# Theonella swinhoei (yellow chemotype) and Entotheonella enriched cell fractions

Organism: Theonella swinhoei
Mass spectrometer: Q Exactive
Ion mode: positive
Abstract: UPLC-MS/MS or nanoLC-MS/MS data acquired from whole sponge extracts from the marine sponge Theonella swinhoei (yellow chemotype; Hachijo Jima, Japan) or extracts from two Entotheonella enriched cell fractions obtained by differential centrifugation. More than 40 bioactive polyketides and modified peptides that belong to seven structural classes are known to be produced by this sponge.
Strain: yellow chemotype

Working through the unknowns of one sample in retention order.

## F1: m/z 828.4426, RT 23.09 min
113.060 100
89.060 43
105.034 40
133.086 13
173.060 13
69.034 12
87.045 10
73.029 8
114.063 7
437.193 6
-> By mass alone: 89.060 C4H9O2+, 87.045 C4H7O2+, 73.029 C3H5O2+. Commonly read as 89.060 (polyethylene glycol unit), though other structures fit.

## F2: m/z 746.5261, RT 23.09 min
113.060 100 C6H9O2+
89.060 53 C4H9O2+
105.034 47 C7H5O+
227.200 42 C14H27O2+
173.060 18
133.086 16
87.045 13 C4H7O2+
69.034 13 C4H5O+
59.050 11 C3H7O+
228.204 10
-> Best ion formula, uncertain: C36H76NO14+. Estimated probability 0.69.
Chance of each structure for C36H72O14 [M+NH4]+: CCCCCCCCCCCC(=O)OCCOCCOCCOCCOCCOCCOCCOCCOCCOCCOCCOCCO: 34%; other: 66%

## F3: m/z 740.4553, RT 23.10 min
113.060 100 C6H9O2+
89.060 54 C4H9O2+
105.034 46 C7H5O+
125.000 21 C4H6KO2+
133.086 17
173.060 15
69.034 12 C4H5O+
87.045 12 C4H7O2+
73.029 9 C3H5O2+
169.026 7 C6H10KO3+
-> Best ion formula, uncertain: C34H71KNO13+. This ion alone may not settle the call. Estimated probability 0.70.

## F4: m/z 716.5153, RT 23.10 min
227.200 100 C14H27O2+
113.060 33 C6H9O2+
59.050 26 C3H7O+
89.060 20 C4H9O2+
103.076 18 C5H11O2+
228.204 16
105.034 16 C7H5O+
133.086 5
173.059 5
69.034 5 C4H5O+
-> Tentatively CCCCCCCCCCCC(=O)OCCOCCOCCOCCOCCOCCOCCOCCOCCOCCOCCOC or a related isomer (C35H70O13, [M+NH4]+). Estimated probability 0.61.
Chance of each structure for C35H70O13 [M+NH4]+: CCCCCCCCCCCC(=O)OCCOCCOCCOCCOCCOCCOCCOCCOCCOCCOCCOC: 61%; other: 39%

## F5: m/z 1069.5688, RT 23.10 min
113.060 100 C6H9O2+
89.060 43 C4H9O2+
105.034 33 C7H5O+
133.086 15
173.060 12
87.045 10 C4H7O2+
114.063 7
175.075 5 C11H11O2+
167.070 5 C9H11O3+
95.050 4
-> Best ion formula, uncertain: C58H85O18+. Estimated probability 0.51.

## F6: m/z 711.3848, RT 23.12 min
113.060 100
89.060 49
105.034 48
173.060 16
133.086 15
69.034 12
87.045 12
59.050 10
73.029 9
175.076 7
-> By mass alone: 89.060 C4H9O2+, 87.045 C4H7O2+, 73.029 C3H5O2+, 59.050 C3H7O+. Commonly read as 89.060 (polyethylene glycol unit), though other structures fit. Formula candidates: C33H59O16+ 0.08.

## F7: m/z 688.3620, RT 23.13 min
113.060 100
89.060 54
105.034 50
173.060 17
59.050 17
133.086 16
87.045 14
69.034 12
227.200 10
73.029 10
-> By mass alone: 89.060 C4H9O2+, 87.045 C4H7O2+, 73.029 C3H5O2+, 59.050 C3H7O+. Commonly read as 89.060 (polyethylene glycol unit), though other structures fit.

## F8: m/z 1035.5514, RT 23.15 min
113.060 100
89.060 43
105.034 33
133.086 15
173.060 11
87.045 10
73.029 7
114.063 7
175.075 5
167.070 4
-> By mass alone: 89.060 C4H9O2+, 87.045 C4H7O2+, 73.029 C3H5O2+. Commonly read as 89.060 (polyethylene glycol unit), though other structures fit.
